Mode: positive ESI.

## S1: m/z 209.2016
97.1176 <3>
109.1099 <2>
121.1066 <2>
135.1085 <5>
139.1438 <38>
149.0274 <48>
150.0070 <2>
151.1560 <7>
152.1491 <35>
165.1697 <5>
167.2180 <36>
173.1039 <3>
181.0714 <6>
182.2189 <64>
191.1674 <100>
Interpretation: Composition C13H25N2+; not identified further. This scan alone may not settle the call. tR 1196 s.

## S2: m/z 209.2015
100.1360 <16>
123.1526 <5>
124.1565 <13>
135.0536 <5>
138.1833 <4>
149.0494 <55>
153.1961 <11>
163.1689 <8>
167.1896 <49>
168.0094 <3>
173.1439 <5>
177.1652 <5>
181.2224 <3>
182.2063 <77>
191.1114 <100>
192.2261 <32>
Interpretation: Composition C13H25N2+; not identified further. This scan alone may not settle the call. tR 1137 s.

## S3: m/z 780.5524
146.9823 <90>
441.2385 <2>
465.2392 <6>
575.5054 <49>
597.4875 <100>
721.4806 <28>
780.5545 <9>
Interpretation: Likely formula C42H80NO8P ([M+Na]+, ion C42H80NNaO8P+). tR 1125 s.

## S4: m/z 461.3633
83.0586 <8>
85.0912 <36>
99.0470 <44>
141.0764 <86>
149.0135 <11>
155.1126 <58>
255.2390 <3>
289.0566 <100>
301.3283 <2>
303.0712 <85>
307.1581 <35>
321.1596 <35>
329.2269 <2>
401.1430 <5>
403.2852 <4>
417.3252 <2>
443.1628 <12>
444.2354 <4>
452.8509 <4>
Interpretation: Tentative composition C29H49O4+. This scan alone may not settle the call. Some main peaks are unassigned, so the spectrum may be mixed. tR 1185 s.

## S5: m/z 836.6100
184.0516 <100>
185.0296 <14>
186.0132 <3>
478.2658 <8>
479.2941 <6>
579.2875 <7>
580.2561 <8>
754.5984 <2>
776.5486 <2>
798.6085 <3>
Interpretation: Tentative composition C44H86NO13+. This scan alone may not settle the call. tR 1204 s.

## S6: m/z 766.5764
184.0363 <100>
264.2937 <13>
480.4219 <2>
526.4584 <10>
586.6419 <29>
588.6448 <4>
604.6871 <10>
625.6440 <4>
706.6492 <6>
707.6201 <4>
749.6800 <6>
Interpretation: Tentative composition C44H81NO7P+. tR 1169 s.

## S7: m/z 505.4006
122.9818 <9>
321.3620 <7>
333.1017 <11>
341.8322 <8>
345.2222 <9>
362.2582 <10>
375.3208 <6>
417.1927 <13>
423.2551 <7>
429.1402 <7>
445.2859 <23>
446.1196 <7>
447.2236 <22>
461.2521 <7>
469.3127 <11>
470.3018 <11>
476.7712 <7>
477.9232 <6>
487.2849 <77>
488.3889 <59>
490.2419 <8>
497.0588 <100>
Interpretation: Tentative composition C30H53N2O4+. This scan alone may not settle the call. Some main peaks are unassigned, so the spectrum may be mixed. tR 1187 s.

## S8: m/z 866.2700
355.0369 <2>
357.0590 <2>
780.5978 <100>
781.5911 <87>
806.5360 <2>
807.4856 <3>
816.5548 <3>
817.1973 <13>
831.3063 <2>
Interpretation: Reads as siloxane background ion. This scan alone may not settle the call. tR 1129 s.

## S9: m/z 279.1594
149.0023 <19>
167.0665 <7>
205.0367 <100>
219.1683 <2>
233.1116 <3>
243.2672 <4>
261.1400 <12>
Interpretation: Composition C16H23O4+; not identified further. This scan alone may not settle the call. Some main peaks are unassigned, so the spectrum may be mixed. tR 1128 s.

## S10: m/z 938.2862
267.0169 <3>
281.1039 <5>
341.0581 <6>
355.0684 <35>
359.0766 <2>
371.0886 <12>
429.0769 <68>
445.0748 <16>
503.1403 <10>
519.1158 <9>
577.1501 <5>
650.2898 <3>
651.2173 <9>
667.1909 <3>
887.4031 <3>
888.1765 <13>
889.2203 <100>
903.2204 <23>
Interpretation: Reads as siloxane background ion. This scan alone may not settle the call. tR 1213 s.

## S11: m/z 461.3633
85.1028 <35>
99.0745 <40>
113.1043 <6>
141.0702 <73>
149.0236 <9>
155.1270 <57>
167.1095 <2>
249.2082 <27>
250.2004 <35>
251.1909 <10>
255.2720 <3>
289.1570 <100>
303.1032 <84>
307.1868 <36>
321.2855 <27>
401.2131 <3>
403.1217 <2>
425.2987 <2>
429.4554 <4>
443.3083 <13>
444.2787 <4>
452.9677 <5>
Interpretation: Tentative composition C29H49O4+. This scan alone may not settle the call. Some main peaks are unassigned, so the spectrum may be mixed. tR 1163 s.

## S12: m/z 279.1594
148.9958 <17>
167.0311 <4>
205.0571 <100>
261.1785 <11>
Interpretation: Composition C16H23O4+; not identified further. This scan alone may not settle the call. Some main peaks are unassigned, so the spectrum may be mixed. tR 1187 s.

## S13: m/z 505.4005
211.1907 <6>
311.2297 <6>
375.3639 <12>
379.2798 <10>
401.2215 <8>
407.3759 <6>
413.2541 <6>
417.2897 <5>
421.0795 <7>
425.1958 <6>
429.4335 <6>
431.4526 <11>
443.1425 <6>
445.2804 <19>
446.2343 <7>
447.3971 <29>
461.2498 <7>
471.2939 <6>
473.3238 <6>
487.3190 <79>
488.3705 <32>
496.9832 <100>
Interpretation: Tentative composition C30H53N2O4+. This scan alone may not settle the call. tR 1166 s.

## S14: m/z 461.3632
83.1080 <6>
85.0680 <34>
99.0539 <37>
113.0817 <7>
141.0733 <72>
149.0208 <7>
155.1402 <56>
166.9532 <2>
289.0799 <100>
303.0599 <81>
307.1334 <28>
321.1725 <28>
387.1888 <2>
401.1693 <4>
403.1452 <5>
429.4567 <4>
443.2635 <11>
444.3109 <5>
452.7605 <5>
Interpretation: Composition C29H49O4+; not identified further. This scan alone may not settle the call. Some main peaks are unassigned, so the spectrum may be mixed. tR 1136 s.

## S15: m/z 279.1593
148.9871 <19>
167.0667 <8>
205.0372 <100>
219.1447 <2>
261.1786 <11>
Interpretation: Composition C16H23O4+; not identified further. This scan alone may not settle the call. Some main peaks are unassigned, so the spectrum may be mixed. tR 1156 s.

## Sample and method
MS platform: LTQ Velos ETD
Method: lipidomics LC-MS/MS positive mode
Run type: pooled QC
Project: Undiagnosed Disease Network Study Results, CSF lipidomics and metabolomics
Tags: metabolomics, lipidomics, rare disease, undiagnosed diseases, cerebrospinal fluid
